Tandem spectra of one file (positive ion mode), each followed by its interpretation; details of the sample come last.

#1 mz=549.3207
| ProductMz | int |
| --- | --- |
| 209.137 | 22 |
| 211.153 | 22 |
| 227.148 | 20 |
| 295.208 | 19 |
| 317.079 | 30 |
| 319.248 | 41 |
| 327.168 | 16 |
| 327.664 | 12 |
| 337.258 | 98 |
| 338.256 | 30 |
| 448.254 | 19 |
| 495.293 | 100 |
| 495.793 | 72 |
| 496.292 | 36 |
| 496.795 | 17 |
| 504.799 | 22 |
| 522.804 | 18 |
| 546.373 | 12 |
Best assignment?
Best ion formula, uncertain: C26H49N2O8S+. Class: Steroids and steroid derivatives. Retention 5.6 min.
Chance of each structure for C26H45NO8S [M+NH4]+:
CC(CCC(=O)NCCOS(=O)(=O)O)C1CCC2C3C(O)CC4CC(O)CCC4(C)C3CC(O)C12C 0.09
CC(CCC(=O)OC(CN)S(=O)(=O)O)C1CCC2C3C(O)CC4CC(O)CCC4(C)C3CC(O)C12C 0.04
none of these 0.87
Peaks:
495.293: C26H43N2O5S+ loss of 3 H2O
448.254: C25H38NO4S+
227.148: C13H23OS+
211.153: C13H23S+
209.137: C13H21S+

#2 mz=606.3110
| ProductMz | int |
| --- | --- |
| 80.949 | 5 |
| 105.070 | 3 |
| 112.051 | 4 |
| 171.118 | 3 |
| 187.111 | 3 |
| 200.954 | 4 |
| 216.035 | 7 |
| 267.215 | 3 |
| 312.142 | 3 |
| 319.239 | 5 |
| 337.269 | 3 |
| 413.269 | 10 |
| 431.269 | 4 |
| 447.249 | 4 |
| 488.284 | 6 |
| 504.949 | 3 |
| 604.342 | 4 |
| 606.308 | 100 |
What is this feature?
Low-mass fragments fit 171.118 C13H15+, 112.051 C4H6N3O+, 105.070 C8H9+. Retention 5.7 min.

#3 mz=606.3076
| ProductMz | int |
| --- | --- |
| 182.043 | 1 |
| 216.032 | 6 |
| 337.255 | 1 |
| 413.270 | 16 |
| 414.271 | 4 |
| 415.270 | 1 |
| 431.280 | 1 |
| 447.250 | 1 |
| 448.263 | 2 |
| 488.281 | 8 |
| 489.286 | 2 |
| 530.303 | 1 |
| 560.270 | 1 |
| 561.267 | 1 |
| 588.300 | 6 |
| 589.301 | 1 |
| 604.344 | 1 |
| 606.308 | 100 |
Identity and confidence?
Best ion formula, uncertain: C30H49NNaO8S+. Retention 5.8 min.
Peaks:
606.308: C30H49NNaO8S+ precursor
588.300: C30H47NNaO7S+ loss of H2O
182.043: C6H9NNaO4+

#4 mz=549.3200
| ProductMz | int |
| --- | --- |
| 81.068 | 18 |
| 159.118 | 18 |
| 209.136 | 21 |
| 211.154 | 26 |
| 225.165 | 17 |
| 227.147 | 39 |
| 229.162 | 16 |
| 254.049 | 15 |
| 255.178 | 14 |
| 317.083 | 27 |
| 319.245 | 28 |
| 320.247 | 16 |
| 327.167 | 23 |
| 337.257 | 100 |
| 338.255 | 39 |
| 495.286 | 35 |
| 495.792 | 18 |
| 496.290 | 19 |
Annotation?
Low-mass fragments fit 159.118 C12H15+. Retention 5.8 min.

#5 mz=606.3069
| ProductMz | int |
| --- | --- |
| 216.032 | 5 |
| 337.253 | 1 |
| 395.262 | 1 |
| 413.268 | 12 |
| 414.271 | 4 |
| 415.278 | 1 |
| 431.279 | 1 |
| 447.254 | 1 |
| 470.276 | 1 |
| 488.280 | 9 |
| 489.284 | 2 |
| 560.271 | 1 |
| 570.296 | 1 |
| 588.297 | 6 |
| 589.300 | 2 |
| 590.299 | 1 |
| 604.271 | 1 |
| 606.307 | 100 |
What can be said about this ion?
Best ion formula, uncertain: C30H49NNaO8S+. Retention 5.8 min.
Peaks:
606.307: C30H49NNaO8S+ precursor
588.297: C30H47NNaO7S+ loss of H2O
560.271: C28H43NNaO7S+ loss of C2H6O
413.268: C24H38NaO4+

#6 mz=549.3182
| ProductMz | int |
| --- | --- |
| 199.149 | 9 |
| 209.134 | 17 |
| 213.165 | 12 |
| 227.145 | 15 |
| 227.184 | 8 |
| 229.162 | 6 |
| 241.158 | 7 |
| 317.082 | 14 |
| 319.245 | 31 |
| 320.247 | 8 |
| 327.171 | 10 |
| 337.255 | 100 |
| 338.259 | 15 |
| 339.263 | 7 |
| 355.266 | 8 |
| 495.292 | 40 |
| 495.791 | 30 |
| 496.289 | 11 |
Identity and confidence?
Neutral losses: 3 H2O to 495.292. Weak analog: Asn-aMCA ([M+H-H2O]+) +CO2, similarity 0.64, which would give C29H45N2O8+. Retention 5.8 min.

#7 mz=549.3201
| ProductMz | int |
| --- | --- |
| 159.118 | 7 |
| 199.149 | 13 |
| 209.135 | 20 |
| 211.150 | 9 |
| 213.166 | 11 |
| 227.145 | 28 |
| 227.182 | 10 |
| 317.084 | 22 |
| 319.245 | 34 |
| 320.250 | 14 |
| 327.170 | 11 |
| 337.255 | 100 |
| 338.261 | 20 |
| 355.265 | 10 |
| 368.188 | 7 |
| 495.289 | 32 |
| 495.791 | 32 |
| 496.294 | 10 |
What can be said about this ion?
Neutral losses: 3 H2O to 495.289. Low-mass fragments fit 159.118 C12H15+. Retention 5.8 min.

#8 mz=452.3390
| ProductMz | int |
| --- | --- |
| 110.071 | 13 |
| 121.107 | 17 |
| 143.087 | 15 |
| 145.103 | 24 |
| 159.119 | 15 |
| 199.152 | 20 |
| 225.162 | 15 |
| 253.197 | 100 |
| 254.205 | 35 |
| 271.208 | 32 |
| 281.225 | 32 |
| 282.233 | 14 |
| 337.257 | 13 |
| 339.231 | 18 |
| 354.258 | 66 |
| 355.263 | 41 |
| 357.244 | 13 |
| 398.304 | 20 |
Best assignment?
Best ion formula, uncertain: C26H46NO5+. This scan alone may not settle the call. Retention 5.8 min.

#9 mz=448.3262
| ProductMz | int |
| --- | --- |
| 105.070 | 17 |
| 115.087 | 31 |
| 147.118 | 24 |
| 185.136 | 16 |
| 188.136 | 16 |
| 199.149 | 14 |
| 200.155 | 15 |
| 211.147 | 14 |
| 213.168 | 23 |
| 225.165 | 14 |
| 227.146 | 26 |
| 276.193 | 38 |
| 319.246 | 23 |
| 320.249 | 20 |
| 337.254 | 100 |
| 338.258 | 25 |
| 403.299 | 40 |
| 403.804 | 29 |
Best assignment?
Low-mass fragments fit 147.118 C11H15+, 115.087 C5H11N2O+. Retention 5.9 min.

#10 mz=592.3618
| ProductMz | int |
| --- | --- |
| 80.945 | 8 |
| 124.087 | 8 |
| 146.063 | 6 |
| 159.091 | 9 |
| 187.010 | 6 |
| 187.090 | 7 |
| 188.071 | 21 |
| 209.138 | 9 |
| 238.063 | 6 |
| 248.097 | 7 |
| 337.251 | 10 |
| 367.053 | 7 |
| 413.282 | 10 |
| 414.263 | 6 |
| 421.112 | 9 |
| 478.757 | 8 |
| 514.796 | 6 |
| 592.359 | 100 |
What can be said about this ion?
Not annotated. Retention 6.1 min.

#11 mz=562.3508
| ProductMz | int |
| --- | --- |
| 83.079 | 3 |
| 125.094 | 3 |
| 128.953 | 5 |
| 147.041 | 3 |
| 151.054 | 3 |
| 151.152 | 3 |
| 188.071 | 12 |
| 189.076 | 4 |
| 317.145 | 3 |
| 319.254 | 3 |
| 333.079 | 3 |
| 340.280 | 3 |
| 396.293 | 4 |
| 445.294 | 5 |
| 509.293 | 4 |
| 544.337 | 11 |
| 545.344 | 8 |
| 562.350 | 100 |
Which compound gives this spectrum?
Best ion formula, uncertain: C33H49NNaO5+. This scan alone may not settle the call. Retention 6.2 min.
Chance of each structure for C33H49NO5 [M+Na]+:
Phenylalanine conjugated chenodeoxycholic acid, CC(CCC(=O)NC(Cc1ccccc1)C(=O)O)C1CCC2C3C(O)CC4CC(O)CCC4(C)C3CCC12C 0.17
CC(CCC(=O)NC(CC(=O)O)c1ccccc1)C1CCC2C3C(O)CC4CC(O)CCC4(C)C3CCC12C 0.09
none of these 0.74
Peaks:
562.350: C33H49NNaO5+ precursor
151.054: C12H7+
125.094: C6H14NaO+

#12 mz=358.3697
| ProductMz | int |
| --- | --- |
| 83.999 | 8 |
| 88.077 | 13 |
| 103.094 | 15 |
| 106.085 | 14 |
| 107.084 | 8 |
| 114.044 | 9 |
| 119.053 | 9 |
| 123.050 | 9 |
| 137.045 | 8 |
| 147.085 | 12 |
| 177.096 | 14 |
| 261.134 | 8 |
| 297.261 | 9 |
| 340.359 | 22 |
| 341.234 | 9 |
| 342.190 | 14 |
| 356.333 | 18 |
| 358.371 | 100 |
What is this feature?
Best ion formula, uncertain: C22H48NO2+. Retention 6.4 min.

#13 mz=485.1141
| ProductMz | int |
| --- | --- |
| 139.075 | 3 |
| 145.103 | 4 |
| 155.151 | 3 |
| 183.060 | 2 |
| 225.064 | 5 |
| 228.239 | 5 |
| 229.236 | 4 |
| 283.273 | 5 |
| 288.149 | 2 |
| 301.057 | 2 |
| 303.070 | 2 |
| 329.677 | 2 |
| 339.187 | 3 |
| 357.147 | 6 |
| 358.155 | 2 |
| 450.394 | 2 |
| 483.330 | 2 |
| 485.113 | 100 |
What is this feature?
Best ion formula, uncertain: C23H21F3N2NaO3S+. Another ion of the same compound would help confirm this. Retention 6.8 min.

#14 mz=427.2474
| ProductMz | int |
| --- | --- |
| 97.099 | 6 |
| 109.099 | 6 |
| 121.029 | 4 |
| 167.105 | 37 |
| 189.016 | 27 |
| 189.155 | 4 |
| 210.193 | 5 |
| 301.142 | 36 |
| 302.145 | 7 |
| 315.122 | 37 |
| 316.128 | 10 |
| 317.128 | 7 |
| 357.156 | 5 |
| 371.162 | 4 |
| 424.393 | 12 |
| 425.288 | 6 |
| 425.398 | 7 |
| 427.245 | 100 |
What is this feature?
Best ion formula, uncertain: C24H36NaO5+. This scan alone may not settle the call. Retention 6.9 min.
Peaks:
427.245: C24H36NaO5+ precursor
315.122: C16H20NaO5+
301.142: C16H22NaO4+
189.016: C8H6NaO4+
167.105: C8H16NaO2+
121.029: C7H5O2+

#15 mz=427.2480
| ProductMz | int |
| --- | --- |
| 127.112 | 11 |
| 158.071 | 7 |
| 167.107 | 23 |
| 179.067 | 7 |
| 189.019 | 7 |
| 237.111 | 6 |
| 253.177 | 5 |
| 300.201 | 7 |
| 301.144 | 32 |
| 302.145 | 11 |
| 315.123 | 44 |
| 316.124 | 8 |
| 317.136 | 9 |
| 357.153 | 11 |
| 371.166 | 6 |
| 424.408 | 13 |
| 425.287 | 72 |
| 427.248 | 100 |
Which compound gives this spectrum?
Best ion formula, uncertain: C26H35O5+. This scan alone may not settle the call. Retention 7.0 min.

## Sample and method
MS platform: maXis
Run details: method: maXis Q-ToF LC-MS/MS; run type: standard; material: synthetic conjugated bile acid mixture (bile acids CA, CDCA, DCA, HDCA, UDCA, muricholic acids with amino acids)
Dataset: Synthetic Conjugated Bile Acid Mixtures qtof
